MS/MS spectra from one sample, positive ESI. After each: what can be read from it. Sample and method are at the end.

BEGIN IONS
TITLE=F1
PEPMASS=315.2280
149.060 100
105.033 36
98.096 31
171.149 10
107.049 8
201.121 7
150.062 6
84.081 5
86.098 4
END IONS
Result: Ranked ion formulas (unconfirmed): C16H31N2O4+ (score 0.42, explains 82%). Small ions: 98.096 C6H12N+. RT = 3.2 min

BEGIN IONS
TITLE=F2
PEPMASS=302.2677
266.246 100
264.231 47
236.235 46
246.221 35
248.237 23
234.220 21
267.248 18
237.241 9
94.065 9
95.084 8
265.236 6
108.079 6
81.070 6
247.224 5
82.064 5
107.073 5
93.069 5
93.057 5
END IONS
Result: Best ion formula, uncertain: C17H36NO3+. Estimated probability 0.51. RT = 4.9 min.
Peaks:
  266.246: C17H32NO+ loss of 2 H2O
  248.237: C17H30N+ loss of 3 H2O
  236.235: C16H30N+ loss of CH6O3
  234.220: C16H28N+ loss of CH8O3
  108.079: C7H10N+
  95.084: C7H11+
  94.065: C6H8N+
  93.069: C7H9+
  82.064: C5H8N+
  81.070: C6H9+

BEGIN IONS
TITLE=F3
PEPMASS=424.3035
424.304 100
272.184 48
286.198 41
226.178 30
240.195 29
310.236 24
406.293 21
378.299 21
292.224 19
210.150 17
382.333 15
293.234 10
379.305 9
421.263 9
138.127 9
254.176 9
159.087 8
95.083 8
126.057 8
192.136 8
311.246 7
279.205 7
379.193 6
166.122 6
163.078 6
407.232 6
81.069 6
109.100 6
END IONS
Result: Best ion formula, uncertain: C24H42NO5+. This scan alone may not settle the call. Estimated probability 0.81. RT = 5.2 min.
Peaks:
  424.304: precursor
  406.293: C24H40NO4+ loss of H2O
  378.299: C23H40NO3+ loss of CH2O2
  310.236: C18H32NO3+
  286.198: C15H28NO4+
  272.184: C14H26NO4+
  254.176: C14H24NO3+
  240.195: C14H26NO2+
  226.178: C13H24NO2+
  210.150: C12H20NO2+
  192.136: C12H18NO+
  166.122: C10H16NO+
  138.127: C9H16N+
  109.100: C8H13+
  95.083: C7H11+
  81.069: C6H9+

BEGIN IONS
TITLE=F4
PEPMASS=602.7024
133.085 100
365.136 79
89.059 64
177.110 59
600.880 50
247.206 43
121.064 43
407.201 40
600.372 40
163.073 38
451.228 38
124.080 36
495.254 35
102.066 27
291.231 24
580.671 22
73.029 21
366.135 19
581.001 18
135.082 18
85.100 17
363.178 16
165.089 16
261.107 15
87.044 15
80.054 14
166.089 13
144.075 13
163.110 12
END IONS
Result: Small ions: 144.075 C5H10N3O2+, 89.059 C4H9O2+, 87.044 C4H7O2+, 85.100 C6H13+, 73.029 C3H5O2+. RT = 6.5 min

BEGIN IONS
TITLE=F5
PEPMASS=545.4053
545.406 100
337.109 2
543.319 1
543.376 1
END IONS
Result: Best ion formula, uncertain: C28H58NaO8+. This ion alone may not settle the call. RT = 7.7 min

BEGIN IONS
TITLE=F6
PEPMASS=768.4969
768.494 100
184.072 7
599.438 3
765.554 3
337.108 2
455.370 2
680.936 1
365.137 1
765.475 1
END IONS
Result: A weak lead: PE 40:9, C45H72NO8P, [M+H-H2O]+. Estimated probability 0.63. RT = 8.7 min.
Peaks:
  768.494: precursor
  184.072: C5H15NO4P+

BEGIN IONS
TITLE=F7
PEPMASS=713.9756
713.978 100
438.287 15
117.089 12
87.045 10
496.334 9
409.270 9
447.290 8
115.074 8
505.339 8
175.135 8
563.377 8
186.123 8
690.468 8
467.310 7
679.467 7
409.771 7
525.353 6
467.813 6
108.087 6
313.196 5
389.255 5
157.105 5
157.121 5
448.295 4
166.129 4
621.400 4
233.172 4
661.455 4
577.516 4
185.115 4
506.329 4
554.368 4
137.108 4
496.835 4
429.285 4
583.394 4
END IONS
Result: Small ions: 137.108 C8H13N2+, 87.045 C4H7O2+. RT = 9.0 min

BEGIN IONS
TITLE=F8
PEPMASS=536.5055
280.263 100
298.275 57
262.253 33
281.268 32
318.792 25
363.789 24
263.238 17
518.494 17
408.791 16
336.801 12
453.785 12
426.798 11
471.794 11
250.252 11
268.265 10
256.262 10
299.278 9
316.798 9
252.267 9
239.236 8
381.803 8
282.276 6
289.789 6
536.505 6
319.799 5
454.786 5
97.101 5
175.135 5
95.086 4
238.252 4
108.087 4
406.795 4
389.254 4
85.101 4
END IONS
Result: C34H66NO3+; most likely C34H65NO3 as [M+H]+. No structure assigned. Estimated probability 0.89. RT = 9.5 min.
Peaks:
  536.505: precursor
  518.494: C34H64NO2+ loss of H2O
  298.275: C18H36NO2+
  282.276: C18H36NO+
  280.263: C18H34NO+
  268.265: C17H34NO+
  263.238: C18H31O+
  262.253: C18H32N+
  256.262: C16H34NO+
  252.267: C17H34N+
  250.252: C17H32N+
  239.236: C16H31O+
  238.252: C16H32N+
  97.101: C7H13+
  95.086: C7H11+
  85.101: C6H13+

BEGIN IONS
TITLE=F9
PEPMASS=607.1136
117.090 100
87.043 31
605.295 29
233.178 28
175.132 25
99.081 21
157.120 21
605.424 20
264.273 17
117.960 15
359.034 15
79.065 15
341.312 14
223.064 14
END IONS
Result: Small ions: 87.043 C4H7O2+. RT = 10.5 min

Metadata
Sample origin: Homo sapiens
Mass spectrometer: maXis
Preparation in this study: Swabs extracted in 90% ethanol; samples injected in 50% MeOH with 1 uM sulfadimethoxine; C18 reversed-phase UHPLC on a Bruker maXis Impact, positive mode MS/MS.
Clinical group: pregnant
Method: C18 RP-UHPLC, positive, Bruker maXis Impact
Treatment: before probiotic supplement
Material: rectal swab
Project: Seed - Probiotic Supplement During Pregnancy
